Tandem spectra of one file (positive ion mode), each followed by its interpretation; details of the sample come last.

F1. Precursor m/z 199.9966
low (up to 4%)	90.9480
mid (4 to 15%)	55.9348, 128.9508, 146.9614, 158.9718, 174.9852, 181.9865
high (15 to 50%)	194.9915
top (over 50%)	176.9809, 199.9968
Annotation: Reads as inorganic or metal-containing ion. Eluted at 2.5 min.

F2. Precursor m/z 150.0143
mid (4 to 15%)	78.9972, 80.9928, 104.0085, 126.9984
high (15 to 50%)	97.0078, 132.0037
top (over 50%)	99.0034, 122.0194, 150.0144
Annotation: Mass differences fit H2O to 132.0037, CO to 122.0194. No confident formula. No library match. Eluted at 2.7 min.

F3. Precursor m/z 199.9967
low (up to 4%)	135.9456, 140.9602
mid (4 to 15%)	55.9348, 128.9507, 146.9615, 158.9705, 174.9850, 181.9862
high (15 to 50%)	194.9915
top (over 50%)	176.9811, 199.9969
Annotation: Reads as inorganic or metal-containing ion. Eluted at 3.0 min.

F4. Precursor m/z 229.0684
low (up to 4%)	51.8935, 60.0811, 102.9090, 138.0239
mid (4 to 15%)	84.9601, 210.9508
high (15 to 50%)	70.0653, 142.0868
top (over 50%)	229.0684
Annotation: Low-mass fragments fit 70.0653 C4H8N+. No confident formula. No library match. Eluted at 3.0 min.

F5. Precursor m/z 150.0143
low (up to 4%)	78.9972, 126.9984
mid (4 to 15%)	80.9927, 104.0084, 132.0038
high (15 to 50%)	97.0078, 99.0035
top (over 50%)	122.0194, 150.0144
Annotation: Mass differences fit H2O to 132.0038, CO to 122.0194. No confident formula. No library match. Eluted at 3.4 min.

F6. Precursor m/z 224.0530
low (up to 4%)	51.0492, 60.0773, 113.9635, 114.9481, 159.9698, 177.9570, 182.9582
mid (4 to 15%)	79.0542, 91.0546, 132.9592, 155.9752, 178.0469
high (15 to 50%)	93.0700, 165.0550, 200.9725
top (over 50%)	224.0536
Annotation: Mass differences fit CH2O2 to 178.0469. No confident formula. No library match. Eluted at 3.6 min.

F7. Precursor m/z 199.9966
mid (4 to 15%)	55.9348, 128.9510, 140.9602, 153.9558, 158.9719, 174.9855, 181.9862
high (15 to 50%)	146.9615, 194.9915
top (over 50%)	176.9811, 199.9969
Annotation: Reads as inorganic or metal-containing ion. Eluted at 3.8 min.

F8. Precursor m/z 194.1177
high (15 to 50%)	58.0656 [C3H8N+], 107.0494 [C7H7O+ (C4H9NO lost)]
top (over 50%)	135.0443 [C8H7O2+ (C3H9N lost)], 194.1179 [precursor]
Annotation: Likely formula C11H16NO2 ([M]+, ion C11H16NO2+). Eluted at 3.9 min.
Ranked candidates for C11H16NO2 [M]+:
(4-carboxyphenyl)methyl-trimethylazanium, C[N+](C)(C)Cc1ccc(C(=O)O)cc1 (0.52)
(3-carboxyphenyl)methyl-trimethylazanium, C[N+](C)(C)Cc1cccc(C(=O)O)c1 (0.06)
none of these (0.42)

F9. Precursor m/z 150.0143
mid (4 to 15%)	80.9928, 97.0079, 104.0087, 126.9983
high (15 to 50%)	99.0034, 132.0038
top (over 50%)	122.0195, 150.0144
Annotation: Mass differences fit H2O to 132.0038, CO to 122.0195. No confident formula. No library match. Eluted at 4.1 min.

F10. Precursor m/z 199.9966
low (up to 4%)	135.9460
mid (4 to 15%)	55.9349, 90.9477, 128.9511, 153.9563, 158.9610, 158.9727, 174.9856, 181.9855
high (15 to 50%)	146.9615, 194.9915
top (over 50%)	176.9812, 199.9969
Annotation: Reads as inorganic or metal-containing ion. Eluted at 4.2 min.

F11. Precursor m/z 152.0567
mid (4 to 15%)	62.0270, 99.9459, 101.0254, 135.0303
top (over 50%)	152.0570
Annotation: Ion formula C5H6N5O+; adduct and structure open. Eluted at 4.2 min.

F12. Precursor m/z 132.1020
low (up to 4%)	87.0442
mid (4 to 15%)	72.9372, 99.0035, 108.9585, 113.9639, 122.0194, 132.1021 [precursor]
high (15 to 50%)	72.0446 [C3H6NO+ (C3H8O lost)], 90.9479
top (over 50%)	114.0916 [C6H12NO+ (H2O lost)]
Annotation: [M+H]+ of C6H13NO2; a weak lead is 4-hydroxy-N,N-dimethylbutanamide, CN(C)C(=O)CCCO or something close to it. Eluted at 4.3 min.
Ranked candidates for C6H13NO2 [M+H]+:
4-hydroxy-N,N-dimethylbutanamide, CN(C)C(=O)CCCO (0.55)
3-hydroxy-N,N-dimethylbutanamide, CC(O)CC(=O)N(C)C (0.04)
N-ethyl-3-hydroxybutanamide, CCNC(=O)CC(C)O (0.03)
none of these (0.38)

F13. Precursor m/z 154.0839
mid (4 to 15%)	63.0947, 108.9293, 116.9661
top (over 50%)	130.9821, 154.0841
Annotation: Ion formula C6H13NNaO2+; adduct and structure open. Another ion of the same compound would help confirm this. Eluted at 4.3 min.

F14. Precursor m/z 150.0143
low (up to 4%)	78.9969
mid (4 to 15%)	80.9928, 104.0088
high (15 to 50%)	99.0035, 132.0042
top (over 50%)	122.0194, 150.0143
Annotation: Mass differences fit H2O to 132.0042, CO to 122.0194. No confident formula. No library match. Eluted at 4.6 min.

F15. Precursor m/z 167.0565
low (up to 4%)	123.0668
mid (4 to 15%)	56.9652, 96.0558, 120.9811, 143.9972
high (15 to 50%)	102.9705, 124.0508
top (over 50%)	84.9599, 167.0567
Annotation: Likely formula C6H6N4O2 ([M+H]+, ion C6H7N4O2+). Much of the strong signal is not assigned to this ion. Eluted at 4.7 min.

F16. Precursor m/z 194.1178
mid (4 to 15%)	58.0656 [C3H8N+]
high (15 to 50%)	107.0494 [C7H7O+ (C4H9NO lost)]
top (over 50%)	135.0443 [C8H7O2+ (C3H9N lost)], 194.1180 [precursor]
Annotation: Likely formula C11H16NO2 ([M]+, ion C11H16NO2+). Eluted at 4.9 min.
Ranked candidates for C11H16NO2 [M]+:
(4-carboxyphenyl)methyl-trimethylazanium, C[N+](C)(C)Cc1ccc(C(=O)O)cc1 (0.52)
(3-carboxyphenyl)methyl-trimethylazanium, C[N+](C)(C)Cc1cccc(C(=O)O)c1 (0.06)
none of these (0.42)

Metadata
Organism or sample type: Camellia sinensis
Mass spectrometer: Thermo Q-Exactive Focus
Run details: factory: Hubei Zhaoliqiao Tea Factory Co. Ltd; time: 2 years storage; material: dark tea leaves; treatment: Qingzhuan brick tea
Dataset: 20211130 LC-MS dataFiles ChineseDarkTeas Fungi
